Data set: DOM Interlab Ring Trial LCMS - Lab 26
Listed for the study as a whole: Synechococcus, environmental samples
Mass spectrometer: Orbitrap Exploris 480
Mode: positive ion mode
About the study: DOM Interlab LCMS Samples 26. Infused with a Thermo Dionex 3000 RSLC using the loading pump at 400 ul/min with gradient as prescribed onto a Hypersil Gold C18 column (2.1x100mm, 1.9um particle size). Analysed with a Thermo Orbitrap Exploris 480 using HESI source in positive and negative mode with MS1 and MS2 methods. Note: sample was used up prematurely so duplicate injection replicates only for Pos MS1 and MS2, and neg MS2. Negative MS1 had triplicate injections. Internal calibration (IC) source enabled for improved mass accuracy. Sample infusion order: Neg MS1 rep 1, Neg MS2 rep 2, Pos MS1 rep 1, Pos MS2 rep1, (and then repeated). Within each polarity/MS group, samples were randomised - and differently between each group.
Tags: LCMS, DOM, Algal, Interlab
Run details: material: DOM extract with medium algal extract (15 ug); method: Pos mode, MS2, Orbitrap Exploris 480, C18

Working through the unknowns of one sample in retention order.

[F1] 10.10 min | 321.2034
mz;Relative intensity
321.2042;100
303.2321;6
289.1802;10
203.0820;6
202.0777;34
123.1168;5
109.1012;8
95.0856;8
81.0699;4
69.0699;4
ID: Ion formula C17H30NaO4+; adduct and structure open. Another ion of the same compound would help confirm this.

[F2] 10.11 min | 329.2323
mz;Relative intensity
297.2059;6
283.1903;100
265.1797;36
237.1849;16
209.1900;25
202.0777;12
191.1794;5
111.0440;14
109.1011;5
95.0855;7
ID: Likely formula C18H32O5 ([M+H]+, ion C18H33O5+). Confidence 0.87.
Peak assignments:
95.0855 C7H11+
109.1011 C8H13+
111.0440 C6H7O2+
191.1794 C14H23+
209.1900 C14H25O+
237.1849 C15H25O2+ (loss of C3H8O3)
265.1797 C16H25O3+ (loss of C2H8O2)
283.1903 C16H27O4+ (loss of C2H6O)
297.2059 C17H29O4+ (loss of CH4O)

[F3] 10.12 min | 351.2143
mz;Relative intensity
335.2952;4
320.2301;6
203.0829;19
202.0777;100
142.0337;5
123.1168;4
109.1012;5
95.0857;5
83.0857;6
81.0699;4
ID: Ion formula probably C18H32NaO5+. This scan alone may not settle the call. Much of the strong signal is not assigned to this ion.

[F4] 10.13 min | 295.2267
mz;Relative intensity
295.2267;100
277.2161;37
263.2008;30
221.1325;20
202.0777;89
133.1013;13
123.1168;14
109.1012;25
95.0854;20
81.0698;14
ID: Likely formula C18H30O3 ([M+H]+, ion C18H31O3+). Confidence 0.87.
Peak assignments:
81.0698 C6H9+
95.0854 C7H11+
109.1012 C8H13+
123.1168 C9H15+
133.1013 C10H13+
263.2008 C17H27O2+ (loss of CH4O)
277.2161 C18H29O2+ (loss of H2O)
295.2267 precursor

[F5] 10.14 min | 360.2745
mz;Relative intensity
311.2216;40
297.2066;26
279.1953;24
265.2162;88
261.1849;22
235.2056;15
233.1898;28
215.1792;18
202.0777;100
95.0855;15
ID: Likely formula C19H34O5 ([M+NH4]+, ion C19H38NO5+). Confidence 0.99.
Peak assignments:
95.0855 C7H11+
215.1792 C16H23+
233.1898 C16H25O+
235.2056 C16H27O+
261.1849 C17H25O2+ (loss of C2H13NO3)
265.2162 C17H29O2+ (loss of C2H9NO3)
279.1953 C17H27O3+ (loss of C2H11NO2)
297.2066 C17H29O4+ (loss of C2H9NO)
311.2216 C18H31O4+ (loss of CH7NO)

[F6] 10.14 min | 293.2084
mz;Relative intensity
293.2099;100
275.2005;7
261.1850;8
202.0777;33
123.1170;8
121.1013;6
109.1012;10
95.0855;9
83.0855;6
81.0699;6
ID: By mass alone: 123.1170 C9H15+, 109.1012 C8H13+, 95.0855 C7H11+, 83.0855 C6H11+, 81.0699 C6H9+.

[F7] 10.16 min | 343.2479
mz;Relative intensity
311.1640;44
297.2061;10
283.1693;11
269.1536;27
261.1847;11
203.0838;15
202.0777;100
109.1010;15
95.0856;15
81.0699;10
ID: Ion formula probably C19H35O5+.

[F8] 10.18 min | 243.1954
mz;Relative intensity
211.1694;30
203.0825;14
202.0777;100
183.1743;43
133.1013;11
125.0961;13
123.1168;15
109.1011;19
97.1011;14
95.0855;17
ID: Likely formula C14H26O3 ([M+H]+, ion C14H27O3+). Confidence 0.86.
Peak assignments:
95.0855 C7H11+
97.1011 C7H13+
109.1011 C8H13+
123.1168 C9H15+
125.0961 C8H13O+
133.1013 C10H13+
183.1743 C12H23O+ (loss of C2H4O2)
211.1694 C13H23O2+ (loss of CH4O)

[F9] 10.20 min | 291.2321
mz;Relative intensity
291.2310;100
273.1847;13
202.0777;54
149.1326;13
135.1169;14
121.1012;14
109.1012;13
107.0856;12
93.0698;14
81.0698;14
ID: Ion formula C19H31O2+; adduct and structure open. Confidence 1.00.
Peak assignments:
81.0698 C6H9+
93.0698 C7H9+
107.0856 C8H11+
109.1012 C8H13+
121.1012 C9H13+
135.1169 C10H15+
149.1326 C11H17+
291.2310 precursor

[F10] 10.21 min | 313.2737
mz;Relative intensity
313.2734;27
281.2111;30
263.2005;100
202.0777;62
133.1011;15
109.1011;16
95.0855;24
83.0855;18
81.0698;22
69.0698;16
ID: Likely formula C19H36O3 ([M+H]+, ion C19H37O3+).

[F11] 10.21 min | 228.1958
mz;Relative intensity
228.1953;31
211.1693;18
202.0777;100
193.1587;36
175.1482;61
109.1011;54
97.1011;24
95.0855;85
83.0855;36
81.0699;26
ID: Ion formula C13H26NO2+; adduct and structure open. Confidence 1.00.
Peak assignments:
81.0699 C6H9+
83.0855 C6H11+
95.0855 C7H11+
97.1011 C7H13+
109.1011 C8H13+
175.1482 C13H19+ (loss of 2 H2O + NH3)
193.1587 C13H21O+ (loss of H2O + NH3)
211.1693 C13H23O2+ (loss of NH3)
228.1953 precursor

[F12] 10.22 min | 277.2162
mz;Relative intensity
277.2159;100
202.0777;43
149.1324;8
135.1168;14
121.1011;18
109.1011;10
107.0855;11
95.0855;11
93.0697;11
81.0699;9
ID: Ion formula C18H29O2+; adduct and structure open. Possibly formed in the source. Confidence 1.00.
Peak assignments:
81.0699 C6H9+
93.0697 C7H9+
95.0855 C7H11+
107.0855 C8H11+
109.1011 C8H13+
121.1011 C9H13+
135.1168 C10H15+
149.1324 C11H17+
277.2159 precursor

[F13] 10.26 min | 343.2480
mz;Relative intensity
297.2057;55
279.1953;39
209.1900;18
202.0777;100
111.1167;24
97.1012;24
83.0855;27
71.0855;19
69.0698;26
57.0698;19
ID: Likely formula C19H34O5 ([M+H]+, ion C19H35O5+). Confidence 0.93.
Peak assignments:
57.0698 C4H9+
69.0698 C5H9+
71.0855 C5H11+
83.0855 C6H11+
97.1012 C7H13+
111.1167 C8H15+
209.1900 C14H25O+
279.1953 C17H27O3+ (loss of C2H8O2)
297.2057 C17H29O4+ (loss of C2H6O)

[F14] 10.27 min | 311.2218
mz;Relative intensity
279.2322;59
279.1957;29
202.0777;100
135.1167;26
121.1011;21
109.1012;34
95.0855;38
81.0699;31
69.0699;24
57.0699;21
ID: Ion formula C18H31O4+; adduct and structure open. Confidence 0.98.
Peak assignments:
57.0699 C4H9+
69.0699 C5H9+
81.0699 C6H9+
95.0855 C7H11+
109.1012 C8H13+
121.1011 C9H13+
135.1167 C10H15+
279.1957 C17H27O3+ (loss of CH4O)

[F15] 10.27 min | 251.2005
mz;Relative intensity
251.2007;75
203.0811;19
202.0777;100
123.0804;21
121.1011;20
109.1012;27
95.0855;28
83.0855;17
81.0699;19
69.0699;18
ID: Likely formula C16H26O2 ([M+H]+, ion C16H27O2+). Confidence 0.89.
Candidates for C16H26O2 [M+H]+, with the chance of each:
0.05 Sclareolide, CC1(C)CCCC2(C)C1CCC1(C)OC(=O)CC12
0.95 none of these
Peak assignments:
69.0699 C5H9+
81.0699 C6H9+
83.0855 C6H11+
95.0855 C7H11+
109.1012 C8H13+
121.1011 C9H13+
123.0804 C8H11O+
251.2007 precursor

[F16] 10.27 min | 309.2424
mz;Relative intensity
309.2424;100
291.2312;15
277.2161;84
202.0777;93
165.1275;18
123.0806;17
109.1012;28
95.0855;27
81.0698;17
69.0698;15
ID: Ion formula C19H33O3+; adduct and structure open. Confidence 1.00.
Peak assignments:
69.0698 C5H9+
81.0698 C6H9+
95.0855 C7H11+
109.1012 C8H13+
123.0806 C8H11O+
165.1275 C11H17O+
277.2161 C18H29O2+ (loss of CH4O)
291.2312 C19H31O2+ (loss of H2O)
309.2424 precursor

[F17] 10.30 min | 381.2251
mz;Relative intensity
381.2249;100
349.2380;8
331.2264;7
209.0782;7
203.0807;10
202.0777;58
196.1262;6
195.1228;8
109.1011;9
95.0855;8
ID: Likely formula C19H34O6 ([M+Na]+, ion C19H34NaO6+).

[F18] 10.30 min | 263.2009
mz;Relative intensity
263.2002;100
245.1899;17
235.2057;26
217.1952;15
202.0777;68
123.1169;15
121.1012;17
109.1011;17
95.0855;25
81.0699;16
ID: Ion formula C17H27O2+; adduct and structure open. Confidence 1.00.
Peak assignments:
81.0699 C6H9+
95.0855 C7H11+
109.1011 C8H13+
121.1012 C9H13+
123.1169 C9H15+
217.1952 C16H25+ (loss of CH2O2)
235.2057 C16H27O+ (loss of CO)
245.1899 C17H25O+ (loss of H2O)
263.2002 precursor

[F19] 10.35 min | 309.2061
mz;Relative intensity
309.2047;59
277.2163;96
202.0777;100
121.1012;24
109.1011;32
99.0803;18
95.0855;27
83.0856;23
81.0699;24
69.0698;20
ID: Likely formula C18H28O4 ([M+H]+, ion C18H29O4+). Confidence 0.84.
Peak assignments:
69.0698 C5H9+
81.0699 C6H9+
83.0856 C6H11+
95.0855 C7H11+
99.0803 C6H11O+
109.1011 C8H13+
121.1012 C9H13+
309.2047 precursor

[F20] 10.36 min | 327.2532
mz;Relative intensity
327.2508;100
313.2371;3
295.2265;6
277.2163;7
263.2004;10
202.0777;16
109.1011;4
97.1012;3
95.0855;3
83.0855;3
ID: Mass differences fit CH4O to 295.2265. By mass alone: 109.1011 C8H13+, 97.1012 C7H13+, 95.0855 C7H11+, 83.0855 C6H11+.

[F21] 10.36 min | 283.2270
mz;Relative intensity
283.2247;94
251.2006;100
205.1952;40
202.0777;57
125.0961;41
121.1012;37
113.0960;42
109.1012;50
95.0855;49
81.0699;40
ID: Mass differences fit CH4O to 251.2006. By mass alone: 125.0961 C8H13O+, 121.1012 C9H13+, 113.0960 C7H13O+, 109.1012 C8H13+, 95.0855 C7H11+, 81.0699 C6H9+.

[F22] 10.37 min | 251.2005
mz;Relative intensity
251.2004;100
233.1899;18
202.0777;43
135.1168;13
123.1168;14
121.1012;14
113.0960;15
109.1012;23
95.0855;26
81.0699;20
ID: Ion formula C16H27O2+; adduct and structure open. Confidence 1.00.
Peak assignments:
81.0699 C6H9+
95.0855 C7H11+
109.1012 C8H13+
113.0960 C7H13O+
121.1012 C9H13+
123.1168 C9H15+
135.1168 C10H15+
233.1899 C16H25O+ (loss of H2O)
251.2004 precursor

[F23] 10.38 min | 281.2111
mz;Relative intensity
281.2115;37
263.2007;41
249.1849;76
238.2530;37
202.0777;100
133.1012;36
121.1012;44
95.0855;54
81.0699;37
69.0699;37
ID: Ion formula C17H29O3+; adduct and structure open. Confidence 1.00.
Peak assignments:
69.0699 C5H9+
81.0699 C6H9+
95.0855 C7H11+
121.1012 C9H13+
133.1012 C10H13+
249.1849 C16H25O2+ (loss of CH4O)
263.2007 C17H27O2+ (loss of H2O)
281.2115 precursor

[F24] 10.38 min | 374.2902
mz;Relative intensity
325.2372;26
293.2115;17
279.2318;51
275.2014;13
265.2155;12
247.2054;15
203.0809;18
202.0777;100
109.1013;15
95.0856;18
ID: Likely formula C20H36O5 ([M+NH4]+, ion C20H40NO5+). Confidence 0.92.
Peak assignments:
95.0856 C7H11+
109.1013 C8H13+
247.2054 C17H27O+
265.2155 C17H29O2+
275.2014 C18H27O2+ (loss of C2H13NO3)
279.2318 C18H31O2+ (loss of C2H9NO3)
293.2115 C18H29O3+ (loss of C2H11NO2)
325.2372 C19H33O4+ (loss of CH7NO)

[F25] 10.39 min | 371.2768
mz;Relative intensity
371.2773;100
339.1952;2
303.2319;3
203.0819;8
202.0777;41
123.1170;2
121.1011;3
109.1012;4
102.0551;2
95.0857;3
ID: Ion formula probably C19H40NaO5+. Another ion of the same compound would help confirm this.

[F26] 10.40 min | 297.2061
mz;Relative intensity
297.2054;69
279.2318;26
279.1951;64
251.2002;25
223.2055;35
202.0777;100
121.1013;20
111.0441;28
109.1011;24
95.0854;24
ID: Ion formula C17H29O4+; adduct and structure open. Confidence 0.94.
Peak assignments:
95.0854 C7H11+
109.1011 C8H13+
111.0441 C6H7O2+
121.1013 C9H13+
223.2055 C15H27O+ (loss of C2H2O3)
251.2002 C16H27O2+ (loss of CH2O2)
279.1951 C17H27O3+ (loss of H2O)
297.2054 precursor

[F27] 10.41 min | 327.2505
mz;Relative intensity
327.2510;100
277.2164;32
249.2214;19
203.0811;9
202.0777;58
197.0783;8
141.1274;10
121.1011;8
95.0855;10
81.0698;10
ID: Ion formula probably C17H36NaO4+. Another ion of the same compound would help confirm this.

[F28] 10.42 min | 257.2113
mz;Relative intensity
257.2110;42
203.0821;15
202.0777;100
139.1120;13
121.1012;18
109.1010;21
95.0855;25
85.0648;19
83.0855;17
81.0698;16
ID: Likely formula C15H28O3 ([M+H]+, ion C15H29O3+). Confidence 0.92.
Peak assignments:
81.0698 C6H9+
83.0855 C6H11+
85.0648 C5H9O+
95.0855 C7H11+
109.1010 C8H13+
121.1012 C9H13+
139.1120 C9H15O+
257.2110 precursor

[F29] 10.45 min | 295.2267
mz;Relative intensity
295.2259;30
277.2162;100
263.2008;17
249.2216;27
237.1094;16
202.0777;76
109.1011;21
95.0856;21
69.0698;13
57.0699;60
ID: Likely formula C18H30O3 ([M+H]+, ion C18H31O3+). Confidence 0.88.
Peak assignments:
57.0699 C4H9+
69.0698 C5H9+
95.0856 C7H11+
109.1011 C8H13+
249.2216 C17H29O+ (loss of CH2O2)
263.2008 C17H27O2+ (loss of CH4O)
277.2162 C18H29O2+ (loss of H2O)
295.2259 precursor

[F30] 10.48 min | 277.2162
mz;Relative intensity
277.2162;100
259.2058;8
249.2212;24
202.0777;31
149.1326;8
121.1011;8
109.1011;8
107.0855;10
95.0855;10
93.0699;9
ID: Ion formula C18H29O2+; adduct and structure open. Confidence 1.00.
Peak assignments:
93.0699 C7H9+
95.0855 C7H11+
107.0855 C8H11+
109.1011 C8H13+
121.1011 C9H13+
149.1326 C11H17+
249.2212 C17H29O+ (loss of CO)
259.2058 C18H27O+ (loss of H2O)
277.2162 precursor

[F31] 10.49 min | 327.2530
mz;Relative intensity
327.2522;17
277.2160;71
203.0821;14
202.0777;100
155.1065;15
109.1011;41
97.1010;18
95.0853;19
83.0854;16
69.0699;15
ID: Likely formula C19H34O4 ([M+H]+, ion C19H35O4+). Confidence 0.86.
Candidates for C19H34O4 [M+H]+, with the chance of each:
0.11 4-hydroxy-5-methoxy-5-methyl-3-tridecylideneoxolan-2-one, CCCCCCCCCCCCC=C1C(=O)OC(C)(OC)C1O
0.89 none of these
Peak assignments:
69.0699 C5H9+
83.0854 C6H11+
95.0853 C7H11+
97.1010 C7H13+
109.1011 C8H13+
155.1065 C9H15O2+
277.2160 C18H29O2+ (loss of CH6O2)
327.2522 precursor

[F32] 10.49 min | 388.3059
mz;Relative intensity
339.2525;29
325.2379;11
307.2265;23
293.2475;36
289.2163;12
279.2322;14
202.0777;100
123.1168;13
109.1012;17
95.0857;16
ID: Likely formula C21H38O5 ([M+NH4]+, ion C21H42NO5+). Confidence 0.87.
Peak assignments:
95.0857 C7H11+
109.1012 C8H13+
123.1168 C9H15+
279.2322 C18H31O2+
289.2163 C19H29O2+ (loss of C2H13NO3)
293.2475 C19H33O2+ (loss of C2H9NO3)
307.2265 C19H31O3+ (loss of C2H11NO2)
325.2379 C19H33O4+ (loss of C2H9NO)
339.2525 C20H35O4+ (loss of CH7NO)

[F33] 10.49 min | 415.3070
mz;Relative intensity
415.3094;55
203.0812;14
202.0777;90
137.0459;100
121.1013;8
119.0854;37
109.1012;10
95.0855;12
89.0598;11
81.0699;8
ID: By mass alone: 137.0459 C5H5N4O+, 121.1013 C9H13+, 119.0854 C9H11+, 109.1012 C8H13+, 95.0855 C7H11+, 89.0598 C4H9O2+, 81.0699 C6H9+. Formula candidates: C24H39N4O2+ (score 0.48, explains 96%).

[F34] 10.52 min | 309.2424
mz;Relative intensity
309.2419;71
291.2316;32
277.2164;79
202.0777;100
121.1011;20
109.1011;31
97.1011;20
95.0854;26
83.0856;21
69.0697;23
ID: Ion formula C19H33O3+; adduct and structure open. Confidence 1.00.
Peak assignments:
69.0697 C5H9+
83.0856 C6H11+
95.0854 C7H11+
97.1011 C7H13+
109.1011 C8H13+
121.1011 C9H13+
277.2164 C18H29O2+ (loss of CH4O)
291.2316 C19H31O2+ (loss of H2O)
309.2419 precursor
